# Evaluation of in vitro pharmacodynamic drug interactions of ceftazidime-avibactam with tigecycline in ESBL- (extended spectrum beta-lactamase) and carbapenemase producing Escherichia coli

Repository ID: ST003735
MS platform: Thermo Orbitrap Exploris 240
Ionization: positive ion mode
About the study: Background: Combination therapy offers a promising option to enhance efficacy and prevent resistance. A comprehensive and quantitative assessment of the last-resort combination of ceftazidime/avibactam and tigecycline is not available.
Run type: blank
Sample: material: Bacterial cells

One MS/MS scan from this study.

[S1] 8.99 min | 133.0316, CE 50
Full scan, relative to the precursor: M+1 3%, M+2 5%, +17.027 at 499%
49.940(21)
61.011(69) C2H5S+ (loss of C3H4O2)
87.026(100) C4H7S+ (loss of CH2O2)
133.032(26) C5H9O2S+ precursor
Best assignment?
Ion C5H9O2S+, likely [M+H]+ of C5H8O2S; structure open. Estimated probability 0.84.
Structure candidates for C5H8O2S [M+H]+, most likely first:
  THTC, O=C(O)C1CCCS1, p=18%
  3,3-dimethylthiirane-2-carboxylic acid, CC1(C)SC1C(=O)O, p=5%
  4-methylsulfanyloxolan-2-one, CSC1COC(=O)C1, p=3%
  not listed, p=74%
